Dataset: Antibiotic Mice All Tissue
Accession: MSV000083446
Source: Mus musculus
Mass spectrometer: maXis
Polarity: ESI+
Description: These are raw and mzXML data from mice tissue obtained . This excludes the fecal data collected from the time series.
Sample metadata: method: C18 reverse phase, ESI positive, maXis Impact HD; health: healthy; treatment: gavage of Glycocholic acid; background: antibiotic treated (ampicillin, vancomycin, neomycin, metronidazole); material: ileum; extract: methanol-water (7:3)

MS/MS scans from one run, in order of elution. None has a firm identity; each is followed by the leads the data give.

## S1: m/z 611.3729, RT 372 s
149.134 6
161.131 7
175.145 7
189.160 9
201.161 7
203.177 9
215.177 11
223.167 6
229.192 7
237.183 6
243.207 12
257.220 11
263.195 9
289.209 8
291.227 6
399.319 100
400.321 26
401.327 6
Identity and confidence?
The ion is C33H55O10+. A better scan would help confirm this.

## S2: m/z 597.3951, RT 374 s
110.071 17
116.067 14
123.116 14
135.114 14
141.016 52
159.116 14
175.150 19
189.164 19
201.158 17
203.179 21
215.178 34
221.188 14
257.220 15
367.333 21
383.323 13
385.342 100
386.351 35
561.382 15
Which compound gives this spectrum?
Tentative composition C33H57O9+. Confidence 0.59.
Peak formulas, by exact mass: 123.116 C9H15+; 159.116 C12H15+; 189.164 C14H21+; 203.179 C15H23+; 215.178 C16H23+; 221.188 C15H25O+; 367.333 C27H43+; 385.342 C27H45O+; 561.382 C33H53O7+ loss of 2 H2O

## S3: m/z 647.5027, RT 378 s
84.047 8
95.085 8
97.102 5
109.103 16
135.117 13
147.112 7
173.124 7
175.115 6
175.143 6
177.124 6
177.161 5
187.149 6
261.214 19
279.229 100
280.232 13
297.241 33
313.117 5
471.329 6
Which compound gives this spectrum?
Likely the lipid PA O-33:1 (C36H71O7P, [M+H]+). Confidence 0.76.
Peak formulas, by exact mass: 95.085 C7H11+; 97.102 C7H13+; 109.103 C8H13+; 135.117 C10H15+; 177.161 C13H21+; 187.149 C14H19+; 279.229 C18H31O2+; 297.241 C18H33O3+

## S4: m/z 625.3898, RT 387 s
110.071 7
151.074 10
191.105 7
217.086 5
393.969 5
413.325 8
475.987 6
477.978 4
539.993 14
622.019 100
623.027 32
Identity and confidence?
Tentative composition C34H57O10+. A better scan would help confirm this. Some main peaks are unassigned, so the spectrum may be mixed.

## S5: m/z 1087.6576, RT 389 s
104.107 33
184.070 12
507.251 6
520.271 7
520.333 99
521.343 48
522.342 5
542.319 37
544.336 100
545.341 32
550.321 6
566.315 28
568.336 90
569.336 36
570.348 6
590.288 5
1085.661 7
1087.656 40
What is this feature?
Tentative composition C56H101N2O14P2+. A better scan would help confirm this. Some main peaks are unassigned, so the spectrum may be mixed.

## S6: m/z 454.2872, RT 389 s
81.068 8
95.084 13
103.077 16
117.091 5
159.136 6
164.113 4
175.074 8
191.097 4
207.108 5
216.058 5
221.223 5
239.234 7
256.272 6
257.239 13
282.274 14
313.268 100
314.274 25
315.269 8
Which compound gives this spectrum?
Tentative composition C21H45NO7P+. Likely class: Glycerophospholipids. A better scan would help confirm this. Confidence 0.89.
Peak formulas, by exact mass: 81.068 C6H9+; 95.084 C7H11+; 117.091 C6H13O2+; 159.136 C9H19O2+; 175.074 C11H11O2+

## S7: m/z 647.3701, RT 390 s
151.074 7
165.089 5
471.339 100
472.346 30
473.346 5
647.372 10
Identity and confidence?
Ion C34H56NaO10+, likely [M+Na]+ of C34H56O10; structure open. Confidence 0.83.
Peak formulas, by exact mass: 471.339 C28H48NaO4+; 647.372 C34H56NaO10+ precursor

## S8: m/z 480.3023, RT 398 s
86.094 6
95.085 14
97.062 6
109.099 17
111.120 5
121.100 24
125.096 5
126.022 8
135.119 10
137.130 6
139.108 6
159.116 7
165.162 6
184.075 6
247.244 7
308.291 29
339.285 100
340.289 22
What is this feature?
Tentative composition C23H47NO7P+. Confidence 0.61.
Peak formulas, by exact mass: 95.085 C7H11+; 121.100 C9H13+; 125.096 C8H13O+; 159.116 C12H15+; 165.162 C12H21+; 247.244 C18H31+; 308.291 C20H38NO+

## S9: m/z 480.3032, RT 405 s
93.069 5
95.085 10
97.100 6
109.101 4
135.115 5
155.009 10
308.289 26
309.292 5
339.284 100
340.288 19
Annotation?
The ion is C23H47NO7P+. Likely class: Glycerophospholipids. A better scan would help confirm this. Confidence 0.91.
Peak formulas, by exact mass: 93.069 C7H9+; 95.085 C7H11+; 97.100 C7H13+; 109.101 C8H13+; 135.115 C10H15+; 155.009 C3H8O5P+

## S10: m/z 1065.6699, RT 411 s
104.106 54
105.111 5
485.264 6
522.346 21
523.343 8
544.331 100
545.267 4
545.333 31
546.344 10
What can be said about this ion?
The ion is C52H104N2NaO14P2+. Some main peaks are unassigned, so the spectrum may be mixed.

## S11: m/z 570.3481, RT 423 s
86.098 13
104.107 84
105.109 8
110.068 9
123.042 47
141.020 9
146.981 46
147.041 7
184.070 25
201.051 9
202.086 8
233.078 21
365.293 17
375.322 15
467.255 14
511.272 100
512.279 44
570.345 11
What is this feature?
The ion is C28H54NNaO7P+. A better scan would help confirm this. Confidence 0.92.
Peak formulas, by exact mass: 86.098 C5H12N+; 104.107 C5H14NO+; 146.981 C2H5NaO4P+; 147.041 C7H8NaO2+; 202.086 C12H12NO2+; 467.255 C23H41NaO6P+; 512.279 C24H44NNaO7P+ loss of C4H10

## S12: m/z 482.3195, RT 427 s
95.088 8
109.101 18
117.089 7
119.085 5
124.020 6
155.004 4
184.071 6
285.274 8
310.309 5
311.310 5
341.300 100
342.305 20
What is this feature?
Tentative composition C23H49NO7P+. This ion alone may not settle the call. Confidence 0.51.
Peak formulas, by exact mass: 109.101 C8H13+; 117.089 C6H13O2+; 119.085 C9H11+; 184.071 C5H15NO4P+; 310.309 C20H40NO+

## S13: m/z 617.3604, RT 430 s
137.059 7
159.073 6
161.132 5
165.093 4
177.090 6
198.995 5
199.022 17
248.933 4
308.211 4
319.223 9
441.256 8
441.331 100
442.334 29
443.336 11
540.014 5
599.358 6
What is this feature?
Ion C33H54NaO9+, likely [M+Na]+ of C33H54O9; structure open. A better scan would help confirm this. Confidence 0.77.
Peak formulas, by exact mass: 137.059 C8H9O2+; 161.132 C12H17+; 441.256 C25H38NaO5+; 441.331 C27H46NaO3+; 599.358 C33H52NaO8+ loss of H2O

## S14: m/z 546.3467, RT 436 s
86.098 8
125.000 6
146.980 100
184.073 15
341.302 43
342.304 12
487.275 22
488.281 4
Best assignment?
Likely the lipid LPC 18:0 (C26H54NO7P, [M+Na]+). Confidence 0.76.
Peak formulas, by exact mass: 86.098 C5H12N+; 146.980 C2H5NaO4P+; 341.302 C21H41O3+; 487.275 C23H45NaO7P+ loss of C3H9N

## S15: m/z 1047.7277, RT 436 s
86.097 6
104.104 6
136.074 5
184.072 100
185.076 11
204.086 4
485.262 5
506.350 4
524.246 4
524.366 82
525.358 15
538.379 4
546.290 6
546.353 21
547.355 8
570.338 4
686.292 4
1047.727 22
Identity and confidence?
Tentative composition C52H109N2O14P2+.

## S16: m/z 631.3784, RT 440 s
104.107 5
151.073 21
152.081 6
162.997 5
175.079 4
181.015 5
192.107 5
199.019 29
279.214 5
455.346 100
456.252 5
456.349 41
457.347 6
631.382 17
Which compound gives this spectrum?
Ion C34H56NaO9+, likely [M+Na]+ of C34H56O9; structure open. Confidence 0.80.
Peak formulas, by exact mass: 151.073 C7H12NaO2+; 181.015 C8H5O5+; 279.214 C14H31O5+; 455.346 C28H48NaO3+; 631.382 C34H56NaO9+ precursor

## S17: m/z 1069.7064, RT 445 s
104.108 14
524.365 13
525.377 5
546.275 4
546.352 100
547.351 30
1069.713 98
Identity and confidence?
The ion is C52H108N2NaO14P2+. Some main peaks are unassigned, so the spectrum may be mixed.

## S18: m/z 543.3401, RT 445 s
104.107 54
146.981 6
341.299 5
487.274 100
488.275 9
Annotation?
A weak lead: LPS 18:0, C24H48NO9P, [M+NH4]+. This ion alone may not settle the call. Confidence 0.65.
Peak formulas, by exact mass: 104.107 C5H14NO+; 487.274 C20H44N2O9P+ loss of C4H8

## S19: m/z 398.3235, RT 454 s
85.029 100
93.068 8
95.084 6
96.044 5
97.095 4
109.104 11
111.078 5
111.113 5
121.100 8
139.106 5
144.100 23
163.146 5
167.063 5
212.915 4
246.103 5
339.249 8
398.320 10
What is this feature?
Tentative composition C23H44NO4+. A better scan would help confirm this. Confidence 0.76.
Peak formulas, by exact mass: 85.029 C4H5O2+; 95.084 C7H11+; 96.044 C5H6NO+; 121.100 C9H13+; 144.100 C7H14NO2+; 339.249 C20H35O4+ loss of C3H9N

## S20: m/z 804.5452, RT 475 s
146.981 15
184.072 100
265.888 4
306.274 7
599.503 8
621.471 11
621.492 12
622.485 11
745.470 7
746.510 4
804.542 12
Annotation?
Ion C46H79NO8P+, likely [M+H]+ of C46H78NO8P; structure open. Likely class: Glycerophospholipids. Confidence 0.76.
Peak formulas, by exact mass: 184.072 C5H15NO4P+; 599.503 C39H67O4+; 746.510 C43H73NO7P+ loss of C3H6O

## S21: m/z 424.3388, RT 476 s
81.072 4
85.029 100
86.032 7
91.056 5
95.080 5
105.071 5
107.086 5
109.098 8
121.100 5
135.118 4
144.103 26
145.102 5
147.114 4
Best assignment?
Likely the lipid CAR 18:2 (C25H46NO4, [M]+). Confidence 0.89.
Peak formulas, by exact mass: 85.029 C4H5O2+; 105.071 C8H9+; 107.086 C8H11+; 121.100 C9H13+; 135.118 C10H15+; 144.103 C7H14NO2+; 145.102 C11H13+

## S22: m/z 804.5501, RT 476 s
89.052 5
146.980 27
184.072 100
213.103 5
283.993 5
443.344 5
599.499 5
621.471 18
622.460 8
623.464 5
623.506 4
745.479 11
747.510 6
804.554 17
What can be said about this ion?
Ion C46H79NO8P+, likely [M+H]+ of C46H78NO8P; structure open. Likely class: Glycerophospholipids. Confidence 0.75.
Peak formulas, by exact mass: 184.072 C5H15NO4P+; 283.993 C10H7NO7P+; 745.479 C43H70O8P+ loss of C3H9N; 804.554 C46H79NO8P+ precursor

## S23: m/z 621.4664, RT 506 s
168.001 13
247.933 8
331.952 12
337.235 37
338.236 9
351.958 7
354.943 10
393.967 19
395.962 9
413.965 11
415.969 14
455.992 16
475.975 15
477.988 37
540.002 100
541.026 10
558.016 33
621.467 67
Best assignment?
Tentative composition C35H66NaO7+. A better scan would help confirm this. Some main peaks are unassigned, so the spectrum may be mixed.

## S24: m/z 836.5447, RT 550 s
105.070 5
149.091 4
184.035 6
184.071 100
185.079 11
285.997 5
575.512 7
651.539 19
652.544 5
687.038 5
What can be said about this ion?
Ion C46H79NO10P+, likely [M+H]+ of C46H78NO10P; structure open. Likely class: Glycerophospholipids. Confidence 0.84.
Peak formulas, by exact mass: 105.070 C8H9+; 184.035 C4H11NO5P+; 184.071 C5H15NO4P+; 185.079 C9H13O4+

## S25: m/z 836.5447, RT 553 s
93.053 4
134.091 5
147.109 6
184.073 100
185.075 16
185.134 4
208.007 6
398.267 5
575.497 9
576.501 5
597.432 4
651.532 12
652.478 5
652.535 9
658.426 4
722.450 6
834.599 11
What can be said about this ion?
Ion C46H79NO10P+, likely [M+H]+ of C46H78NO10P; structure open. Likely class: Glycerophospholipids. Confidence 0.91.
Peak formulas, by exact mass: 93.053 C3H9O3+; 184.073 C5H15NO4P+; 185.134 C14H17+; 576.501 C36H66NO4+; 722.450 C43H65NO6P+
